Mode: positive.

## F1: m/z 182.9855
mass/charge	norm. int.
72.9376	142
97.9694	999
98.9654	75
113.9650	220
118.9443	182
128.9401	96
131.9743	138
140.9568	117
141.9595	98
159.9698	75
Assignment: Reads as inorganic or metal-containing ion. Confidence 0.80. Retention 830 s.

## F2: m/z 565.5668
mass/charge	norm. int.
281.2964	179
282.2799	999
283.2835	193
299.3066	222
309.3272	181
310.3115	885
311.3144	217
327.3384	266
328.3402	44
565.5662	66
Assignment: [M+H]+ of C36H72N2O2; probably N-[2-(hexadecanoylamino)ethyl]octadecanamide, CCCCCCCCCCCCCCCCCC(=O)NCCNC(=O)CCCCCCCCCCCCCCC or a near isomer. Likely class: Fatty Acyls. Confidence 0.73. Retention 784 s.
Peak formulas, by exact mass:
m/z 281.2964 C18H37N2+
m/z 282.2799 C18H36NO+
m/z 299.3066 C18H39N2O+
m/z 309.3272 C20H41N2+
m/z 310.3115 C20H40NO+
m/z 327.3384 C20H43N2O+
m/z 565.5662 precursor
Candidates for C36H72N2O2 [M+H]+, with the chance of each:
N-[2-(hexadecanoylamino)ethyl]octadecanamide, CCCCCCCCCCCCCCCCCC(=O)NCCNC(=O)CCCCCCCCCCCCCCC 0.73
none of these 0.27

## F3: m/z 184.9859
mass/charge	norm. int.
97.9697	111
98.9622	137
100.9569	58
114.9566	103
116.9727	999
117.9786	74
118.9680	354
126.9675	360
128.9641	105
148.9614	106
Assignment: Reads as inorganic or metal-containing ion. Confidence 0.80. Retention 794 s.

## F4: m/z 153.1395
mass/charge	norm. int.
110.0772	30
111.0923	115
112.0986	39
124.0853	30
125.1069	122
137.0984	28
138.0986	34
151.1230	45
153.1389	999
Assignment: Ion formula probably C9H17N2+. Confidence 0.72. Retention 786 s.
Peak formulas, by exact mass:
m/z 111.0923 C6H11N2+ (loss of C3H6)
m/z 125.1069 C7H13N2+ (loss of C2H4)
m/z 153.1389 precursor

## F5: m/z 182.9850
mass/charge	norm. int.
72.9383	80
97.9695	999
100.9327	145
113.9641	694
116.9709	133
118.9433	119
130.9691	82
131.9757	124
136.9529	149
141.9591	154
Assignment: Reads as inorganic or metal-containing ion. Confidence 0.80. Retention 829 s.

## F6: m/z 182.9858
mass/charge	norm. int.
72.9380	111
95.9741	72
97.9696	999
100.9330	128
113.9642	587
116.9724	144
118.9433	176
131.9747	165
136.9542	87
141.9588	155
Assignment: Reads as inorganic or metal-containing ion. Confidence 0.80. Retention 807 s.

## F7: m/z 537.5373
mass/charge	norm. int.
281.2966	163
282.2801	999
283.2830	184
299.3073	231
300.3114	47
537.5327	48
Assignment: [M+H]+ of C34H68N2O2; a weak lead is N-[2-(hexadecanoylamino)ethyl]hexadecanamide, CCCCCCCCCCCCCCCC(=O)NCCNC(=O)CCCCCCCCCCCCCCC or something close to it. Likely class: Fatty Acyls. Confidence 0.68. Retention 716 s.
Peak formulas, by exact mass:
m/z 281.2966 C18H37N2+
m/z 282.2801 C18H36NO+
m/z 299.3073 C18H39N2O+
m/z 537.5327 precursor
Candidates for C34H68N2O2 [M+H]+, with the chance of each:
N-[2-(hexadecanoylamino)ethyl]hexadecanamide, CCCCCCCCCCCCCCCC(=O)NCCNC(=O)CCCCCCCCCCCCCCC 0.68
none of these 0.32

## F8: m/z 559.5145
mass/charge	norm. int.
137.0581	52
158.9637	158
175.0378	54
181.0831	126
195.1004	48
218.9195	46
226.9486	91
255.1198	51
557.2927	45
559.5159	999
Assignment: Reads as inorganic or metal-containing ion. A better scan would help confirm this. Confidence 0.76. Retention 750 s.

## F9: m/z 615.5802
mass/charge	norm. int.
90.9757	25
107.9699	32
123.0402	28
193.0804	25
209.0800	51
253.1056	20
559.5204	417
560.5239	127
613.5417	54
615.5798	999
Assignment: [M+Na]+ of C38H76N2O2; a weak lead is CCCCCCCCCCCCCCCCCC(=O)NCCNC(=O)CCCCCCCCCCCCCCCCC or something close to it. Likely class: Fatty Acyls. Another ion of the same compound would help confirm this. Confidence 0.69. Retention 717 s.
Peak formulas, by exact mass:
m/z 559.5204 C34H68N2NaO2+ (loss of C4H8)
m/z 615.5798 precursor

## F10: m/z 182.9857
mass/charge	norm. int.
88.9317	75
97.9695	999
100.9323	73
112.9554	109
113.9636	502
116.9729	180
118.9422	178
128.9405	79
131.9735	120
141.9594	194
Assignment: Reads as inorganic or metal-containing ion. Confidence 0.80. Retention 824 s.

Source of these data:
Organism: Homo sapiens
MS platform: maXis
Preparation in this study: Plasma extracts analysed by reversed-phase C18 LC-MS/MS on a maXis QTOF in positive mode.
Sample: material: blood plasma; method: C18 reversed phase, positive mode, maXis QTOF
Data set: ONR - Human-Plasma - QTOF
Tags: human, plasma
